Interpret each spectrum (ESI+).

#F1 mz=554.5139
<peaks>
- 95.0850=6 C7H11+
- 159.1180=7 C12H15+
- 169.1025=6 C13H13+
- 173.1340=6
- 187.1482=6 C14H19+
- 197.1353=6
- 224.2375=19 C15H30N+
- 225.2330=8
- 236.2380=100 C16H30N+
- 237.2411=13
- 252.2682=16 C17H34N+
- 253.2705=7
- 254.2481=17 C16H32NO+
- 264.2672=97
- 265.2713=29
- 282.2772=22
- 300.2893=16 C18H38NO2+
- 552.6301=6
</peaks>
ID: Tentatively the lipid Cer 34:1;O3 (C34H67NO4, [M+H]+). Estimated probability 0.59. tR 6.8 min.

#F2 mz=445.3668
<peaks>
- 109.0989=7
- 136.0896=5
- 137.0968=5 C9H13O+
- 139.0750=7 C8H11O2+
- 149.0970=7 C10H13O+
- 164.0835=19 C10H12O2+•
- 165.0916=100 C10H13O2+
- 166.0950=12
- 177.0925=8 C11H13O2+
- 189.1273=7 C13H17O+
- 191.1097=7
- 203.1086=10
- 205.1227=23 C13H17O2+
- 206.1263=5
- 219.1385=5 C14H19O2+
- 289.2133=5
- 428.3633=19 C29H48O2+•
- 429.3651=8
</peaks>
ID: C29H49O3+; most likely C29H48O3 as [M+H]+. No structure assigned. Estimated probability 0.84. tR 6.7 min.
Possible structures for C29H48O3 [M+H]+ (probability): 0.17 Cc1c(C)c2c(c(C)c1O)CC(=O)C(C)(CCCC(C)CCCC(C)CCCC(C)C)O2; 0.06 Cc1c(C)c2c(c(C)c1O)CCC(C)(CCCC(C)CCCC(C)CCCC1(C)CO1)O2 (in silico); 0.77 not listed

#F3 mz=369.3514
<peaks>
- 93.0692=31 C7H9+
- 95.0864=47 C7H11+
- 105.0702=42 C8H9+
- 107.0836=23
- 109.1011=50 C8H13+
- 110.1066=19
- 119.0865=29 C9H11+
- 121.1020=43 C9H13+
- 123.1200=22
- 133.1004=28
- 135.1174=55 C10H15+
- 147.1178=100 C11H15+
- 148.1215=20
- 149.1352=20
- 159.1189=19
- 161.1313=60
- 175.1479=28 C13H19+
- 215.1832=40
</peaks>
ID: Tentatively 5beta-cholestane-3alpha,7alpha-diol, CC(C)CCCC(C)C1CCC2C3C(O)CC4CC(O)CCC4(C)C3CCC12C or a related isomer (C27H48O2, [M+H-2H2O]+). Estimated probability 0.51. tR 6.9 min.
Possible structures for C27H48O2 [M+H-2H2O]+ (probability): 0.13 5-beta-cholestan-3-beta,6-beta-diol, CC(C)CCCC(C)C1CCC2C3CC(O)C4CC(O)CCC4(C)C3CCC12C; 0.06 CC(C)CCCC(C)C1CCC2C3CCC4CC(O)CC(O)C4(C)C3CCC12C; 0.05 5beta-cholestane-3alpha,7alpha-diol, CC(C)CCCC(C)C1CCC2C3C(O)CC4CC(O)CCC4(C)C3CCC12C; 0.05 5alpha-Hydroxycholesterol, CC(C)CCCC(C)C1CCC2C3CCC4(O)CC(O)CCC4(C)C3CCC12C; 0.71 not listed

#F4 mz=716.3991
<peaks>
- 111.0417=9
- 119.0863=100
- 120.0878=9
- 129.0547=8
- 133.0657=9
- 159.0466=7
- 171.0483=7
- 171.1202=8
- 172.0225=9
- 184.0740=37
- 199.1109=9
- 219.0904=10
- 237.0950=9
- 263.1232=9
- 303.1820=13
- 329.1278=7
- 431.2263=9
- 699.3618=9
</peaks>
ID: Low-mass fragments fit 119.0863 C9H11+. No formula scored well. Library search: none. tR 6.9 min.

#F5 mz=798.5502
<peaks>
- 146.9827=9
- 184.0733=26 C5H15NO4P+
- 185.0780=4
- 308.2948=5 C20H38NO+
- 326.3045=14 C20H40NO2+
- 327.3109=4
- 439.3345=5
- 520.5105=6 C34H66NO2+
- 538.5186=100 C34H68NO3+
- 539.5204=38
- 540.5269=12
- 613.4808=16
- 614.4818=6
- 737.4738=12
- 738.4648=6
- 739.4872=4
- 796.5509=7
- 798.5396=4
</peaks>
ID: C40H81NO12P+; most likely C40H80NO12P as [M+H]+. No structure assigned. Estimated probability 0.90. tR 6.3 min.

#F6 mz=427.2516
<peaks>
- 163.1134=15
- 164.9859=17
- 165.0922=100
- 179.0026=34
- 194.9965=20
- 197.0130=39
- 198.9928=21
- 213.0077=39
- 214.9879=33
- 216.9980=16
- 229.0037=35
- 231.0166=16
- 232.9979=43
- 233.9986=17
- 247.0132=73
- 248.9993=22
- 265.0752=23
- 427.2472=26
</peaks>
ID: Low-mass fragments fit 165.0922 C10H13O2+. No formula scored well. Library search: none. tR 6.9 min.

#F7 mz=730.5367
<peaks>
- 79.0545=3
- 125.0032=6
- 184.0740=100 C5H15NO4P+
- 185.0773=4
- 252.2328=3
- 252.2673=5
- 264.2702=8 C18H34N+
- 265.2542=5 C18H33O+
- 270.2830=3
- 282.2791=14 C18H36NO+
- 288.7510=3
- 300.2922=16 C18H38NO2+
- 318.2972=3
- 536.5036=5 C34H66NO3+
- 554.5129=34 C34H68NO4+
- 669.4840=4
- 728.4757=6
- 730.5425=6 C40H77NO8P+ (precursor)
</peaks>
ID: Tentatively the lipid PC 32:2 (C40H76NO8P, [M+H]+). A better scan would help confirm this. Estimated probability 0.68. tR 7.0 min.

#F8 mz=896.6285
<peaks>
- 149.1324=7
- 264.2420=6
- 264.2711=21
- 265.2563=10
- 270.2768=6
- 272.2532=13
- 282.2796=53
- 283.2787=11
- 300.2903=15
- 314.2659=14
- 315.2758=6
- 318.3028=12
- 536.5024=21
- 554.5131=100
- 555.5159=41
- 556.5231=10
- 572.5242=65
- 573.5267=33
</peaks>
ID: Neutral losses: C12H20O10 to 572.5242. Low-mass fragments fit 149.1324 C11H17+. No formula scored well. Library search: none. tR 6.8 min.

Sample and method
Sample origin: Mus musculus
Instrument: impact
Study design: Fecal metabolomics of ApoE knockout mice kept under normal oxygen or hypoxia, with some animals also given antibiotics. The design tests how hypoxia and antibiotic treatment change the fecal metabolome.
Material: feces
Genotype: ApoE knockout
Dataset: ApoE-Knockout Mice Hypoxia Antibiotics
